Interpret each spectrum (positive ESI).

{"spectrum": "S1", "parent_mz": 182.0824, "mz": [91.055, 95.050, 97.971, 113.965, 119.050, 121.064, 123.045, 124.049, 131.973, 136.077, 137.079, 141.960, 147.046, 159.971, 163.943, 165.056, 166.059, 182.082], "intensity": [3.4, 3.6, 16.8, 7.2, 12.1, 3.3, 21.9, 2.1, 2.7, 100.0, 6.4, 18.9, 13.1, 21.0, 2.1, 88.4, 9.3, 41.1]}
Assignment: Neutral losses: NH3 to 165.056, H2O + NH3 to 147.046, CH2O2 to 136.077. Formula: undetermined. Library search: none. Retention 0.6 min.

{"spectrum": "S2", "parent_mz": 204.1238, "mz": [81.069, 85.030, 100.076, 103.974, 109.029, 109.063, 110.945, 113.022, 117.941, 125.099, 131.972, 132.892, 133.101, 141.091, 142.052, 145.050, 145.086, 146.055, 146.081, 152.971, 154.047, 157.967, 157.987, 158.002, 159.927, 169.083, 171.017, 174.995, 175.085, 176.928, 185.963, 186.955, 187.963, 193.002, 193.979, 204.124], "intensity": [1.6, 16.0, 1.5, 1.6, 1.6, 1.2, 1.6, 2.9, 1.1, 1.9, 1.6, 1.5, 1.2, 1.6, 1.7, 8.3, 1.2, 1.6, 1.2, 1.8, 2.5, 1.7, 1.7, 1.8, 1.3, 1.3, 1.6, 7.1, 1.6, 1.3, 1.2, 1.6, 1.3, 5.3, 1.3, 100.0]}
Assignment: Composition C9H18NO4+; not identified further. This scan alone may not settle the call. Retention 0.4 min.

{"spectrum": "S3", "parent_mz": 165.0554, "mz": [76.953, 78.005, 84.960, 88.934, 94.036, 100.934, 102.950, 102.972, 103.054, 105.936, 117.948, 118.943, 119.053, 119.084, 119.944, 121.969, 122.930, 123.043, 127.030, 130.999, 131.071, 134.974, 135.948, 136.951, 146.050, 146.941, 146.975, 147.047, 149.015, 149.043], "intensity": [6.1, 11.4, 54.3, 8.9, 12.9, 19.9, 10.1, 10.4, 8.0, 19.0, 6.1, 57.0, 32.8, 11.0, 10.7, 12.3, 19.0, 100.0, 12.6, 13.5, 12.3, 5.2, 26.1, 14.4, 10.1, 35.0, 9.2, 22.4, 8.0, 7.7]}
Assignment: Composition C9H9O3+; not identified further. This scan alone may not settle the call. Much of the strong signal is not assigned to this ion. Retention 0.5 min.

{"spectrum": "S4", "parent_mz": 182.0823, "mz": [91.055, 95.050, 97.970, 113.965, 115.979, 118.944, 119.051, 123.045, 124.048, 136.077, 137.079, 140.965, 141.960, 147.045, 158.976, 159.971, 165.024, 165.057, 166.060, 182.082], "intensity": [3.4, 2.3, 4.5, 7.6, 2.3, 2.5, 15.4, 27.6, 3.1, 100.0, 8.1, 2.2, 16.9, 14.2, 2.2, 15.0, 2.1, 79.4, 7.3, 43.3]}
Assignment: Ion formula probably C9H12NO3+. This scan alone may not settle the call. Retention 0.6 min.

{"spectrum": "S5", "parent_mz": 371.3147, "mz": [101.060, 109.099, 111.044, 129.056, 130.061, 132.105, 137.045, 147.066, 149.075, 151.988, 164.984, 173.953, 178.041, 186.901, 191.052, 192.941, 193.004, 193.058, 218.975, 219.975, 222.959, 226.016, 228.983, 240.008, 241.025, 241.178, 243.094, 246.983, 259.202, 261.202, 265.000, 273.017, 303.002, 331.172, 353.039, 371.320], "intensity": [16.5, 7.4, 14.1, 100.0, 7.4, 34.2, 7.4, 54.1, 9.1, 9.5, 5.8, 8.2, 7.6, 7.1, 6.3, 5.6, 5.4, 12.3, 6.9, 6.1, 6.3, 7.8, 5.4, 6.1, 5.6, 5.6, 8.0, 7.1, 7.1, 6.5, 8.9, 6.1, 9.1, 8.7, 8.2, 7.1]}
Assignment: Ion formula probably C22H43O4+. Retention 0.5 min.

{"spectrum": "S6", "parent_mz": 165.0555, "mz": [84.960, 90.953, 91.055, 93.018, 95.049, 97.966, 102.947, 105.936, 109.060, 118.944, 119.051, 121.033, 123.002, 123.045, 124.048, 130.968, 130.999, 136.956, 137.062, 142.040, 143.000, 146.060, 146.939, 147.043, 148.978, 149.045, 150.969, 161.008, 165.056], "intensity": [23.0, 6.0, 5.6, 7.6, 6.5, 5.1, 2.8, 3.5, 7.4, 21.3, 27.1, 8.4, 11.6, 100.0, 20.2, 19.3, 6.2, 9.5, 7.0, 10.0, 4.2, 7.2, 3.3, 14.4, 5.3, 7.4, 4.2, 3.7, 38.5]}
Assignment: Ion formula probably C9H9O3+. Retention 0.6 min.

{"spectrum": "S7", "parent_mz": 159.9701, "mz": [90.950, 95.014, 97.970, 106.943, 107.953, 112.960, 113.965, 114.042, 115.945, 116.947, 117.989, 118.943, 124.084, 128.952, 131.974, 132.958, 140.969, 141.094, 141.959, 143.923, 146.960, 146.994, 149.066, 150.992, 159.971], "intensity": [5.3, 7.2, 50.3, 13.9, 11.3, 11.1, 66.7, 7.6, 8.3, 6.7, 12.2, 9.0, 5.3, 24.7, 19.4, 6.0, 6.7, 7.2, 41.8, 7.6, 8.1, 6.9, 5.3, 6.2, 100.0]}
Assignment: Ion formula probably C4H2NO4S+. Retention 0.5 min.
Peak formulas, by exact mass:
- 97.970: C3NOS+
- 113.965: C3NO2S+
- 131.974: C3H2NO3S+
- 132.958: C3HO4S+
- 141.959: C4NO3S+
- 159.971: precursor

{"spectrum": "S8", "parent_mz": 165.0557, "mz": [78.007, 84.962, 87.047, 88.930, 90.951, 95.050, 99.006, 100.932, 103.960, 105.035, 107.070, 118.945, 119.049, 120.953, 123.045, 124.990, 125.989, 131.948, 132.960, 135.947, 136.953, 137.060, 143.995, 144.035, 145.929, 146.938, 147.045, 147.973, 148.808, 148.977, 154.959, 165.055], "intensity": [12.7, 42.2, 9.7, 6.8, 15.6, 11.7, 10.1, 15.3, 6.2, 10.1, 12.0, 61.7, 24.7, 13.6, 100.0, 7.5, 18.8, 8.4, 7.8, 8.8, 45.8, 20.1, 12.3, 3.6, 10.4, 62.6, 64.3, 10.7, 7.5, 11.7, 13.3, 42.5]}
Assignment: Composition C9H9O3+; not identified further. This scan alone may not settle the call. Much of the strong signal is not assigned to this ion. Retention 0.6 min.

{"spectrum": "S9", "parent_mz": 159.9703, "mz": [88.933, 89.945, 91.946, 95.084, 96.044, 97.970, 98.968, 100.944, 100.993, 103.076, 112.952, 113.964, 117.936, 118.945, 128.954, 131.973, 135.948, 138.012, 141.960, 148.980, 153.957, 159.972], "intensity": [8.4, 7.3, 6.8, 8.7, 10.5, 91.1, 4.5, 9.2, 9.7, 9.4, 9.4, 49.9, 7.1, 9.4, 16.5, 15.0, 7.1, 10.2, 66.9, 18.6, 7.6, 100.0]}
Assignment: Reads as inorganic or metal-containing ion. Retention 0.5 min.

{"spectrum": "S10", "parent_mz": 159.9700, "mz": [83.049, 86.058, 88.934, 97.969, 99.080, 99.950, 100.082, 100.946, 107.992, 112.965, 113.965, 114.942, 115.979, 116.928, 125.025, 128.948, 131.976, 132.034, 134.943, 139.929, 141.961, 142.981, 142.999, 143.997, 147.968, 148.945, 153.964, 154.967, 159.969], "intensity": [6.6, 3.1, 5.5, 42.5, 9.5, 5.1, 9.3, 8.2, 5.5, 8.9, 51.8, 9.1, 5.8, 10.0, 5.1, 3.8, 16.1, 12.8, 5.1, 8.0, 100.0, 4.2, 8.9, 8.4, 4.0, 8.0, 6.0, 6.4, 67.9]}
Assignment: Ion formula probably C4H2NO4S+. Retention 0.6 min.

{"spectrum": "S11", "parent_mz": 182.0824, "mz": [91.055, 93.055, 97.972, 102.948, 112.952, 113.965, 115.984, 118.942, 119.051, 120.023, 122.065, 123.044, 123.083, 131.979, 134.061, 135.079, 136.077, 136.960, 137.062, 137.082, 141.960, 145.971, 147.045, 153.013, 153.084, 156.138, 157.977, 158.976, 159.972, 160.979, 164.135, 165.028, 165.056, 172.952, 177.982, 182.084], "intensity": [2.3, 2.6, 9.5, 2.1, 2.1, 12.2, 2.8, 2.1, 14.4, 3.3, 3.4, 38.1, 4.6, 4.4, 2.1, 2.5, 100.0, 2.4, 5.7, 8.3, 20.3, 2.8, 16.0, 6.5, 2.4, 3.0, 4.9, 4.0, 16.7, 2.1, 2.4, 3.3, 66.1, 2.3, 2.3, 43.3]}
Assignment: Ion formula probably C9H12NO3+. This scan alone may not settle the call. Retention 0.4 min.

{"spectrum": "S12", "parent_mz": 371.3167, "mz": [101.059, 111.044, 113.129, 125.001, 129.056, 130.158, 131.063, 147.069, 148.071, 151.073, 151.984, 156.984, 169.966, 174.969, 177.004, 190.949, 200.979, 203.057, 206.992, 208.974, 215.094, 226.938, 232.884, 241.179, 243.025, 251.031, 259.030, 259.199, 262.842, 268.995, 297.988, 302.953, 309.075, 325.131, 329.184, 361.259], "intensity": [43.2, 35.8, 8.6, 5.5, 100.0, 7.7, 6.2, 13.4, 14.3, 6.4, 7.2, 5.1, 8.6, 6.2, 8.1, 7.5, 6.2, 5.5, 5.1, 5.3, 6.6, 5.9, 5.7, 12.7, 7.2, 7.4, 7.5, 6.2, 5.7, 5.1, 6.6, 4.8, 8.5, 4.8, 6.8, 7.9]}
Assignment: Composition C22H43O4+; not identified further. Retention 0.5 min.

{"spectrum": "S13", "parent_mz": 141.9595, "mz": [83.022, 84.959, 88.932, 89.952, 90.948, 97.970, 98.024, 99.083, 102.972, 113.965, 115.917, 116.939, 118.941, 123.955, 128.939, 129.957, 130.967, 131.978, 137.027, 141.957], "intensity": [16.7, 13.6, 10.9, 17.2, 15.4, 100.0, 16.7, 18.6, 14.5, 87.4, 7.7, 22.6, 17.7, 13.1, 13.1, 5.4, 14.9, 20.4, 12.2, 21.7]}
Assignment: Reads as inorganic or metal-containing ion. Retention 0.4 min.

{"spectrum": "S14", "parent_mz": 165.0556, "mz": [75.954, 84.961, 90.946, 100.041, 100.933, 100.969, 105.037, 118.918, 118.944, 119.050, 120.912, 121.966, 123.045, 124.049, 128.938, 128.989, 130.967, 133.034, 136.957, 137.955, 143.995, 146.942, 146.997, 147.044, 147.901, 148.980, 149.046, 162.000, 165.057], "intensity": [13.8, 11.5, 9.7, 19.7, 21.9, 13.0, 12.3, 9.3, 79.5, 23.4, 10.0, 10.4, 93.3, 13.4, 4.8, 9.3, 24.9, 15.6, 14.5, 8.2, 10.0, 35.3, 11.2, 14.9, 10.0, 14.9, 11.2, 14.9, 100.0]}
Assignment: Neutral losses: H2O to 147.044, C2H2O to 123.045, CH2O2 to 119.050. Formula: undetermined. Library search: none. Retention 0.4 min.

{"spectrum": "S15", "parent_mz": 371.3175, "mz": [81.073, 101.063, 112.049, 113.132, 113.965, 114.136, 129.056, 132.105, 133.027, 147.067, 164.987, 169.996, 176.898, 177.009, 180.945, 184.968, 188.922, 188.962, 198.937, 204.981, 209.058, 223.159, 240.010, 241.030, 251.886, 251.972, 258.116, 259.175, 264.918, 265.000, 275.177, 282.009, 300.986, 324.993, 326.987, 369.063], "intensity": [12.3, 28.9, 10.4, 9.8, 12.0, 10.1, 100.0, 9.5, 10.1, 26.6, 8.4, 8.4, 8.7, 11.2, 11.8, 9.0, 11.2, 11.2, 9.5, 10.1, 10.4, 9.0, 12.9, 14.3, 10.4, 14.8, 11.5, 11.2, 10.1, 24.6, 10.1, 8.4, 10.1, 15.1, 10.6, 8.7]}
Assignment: Ion formula probably C22H43O4+. This scan alone may not settle the call. Much of the strong signal is not assigned to this ion. Retention 0.5 min.

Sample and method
Species: Mus musculus
MS platform: maXis 4G
Preparation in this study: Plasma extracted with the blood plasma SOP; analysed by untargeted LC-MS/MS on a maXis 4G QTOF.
Group: germ-free mouse
Data set: Nobel twin study blood plasma
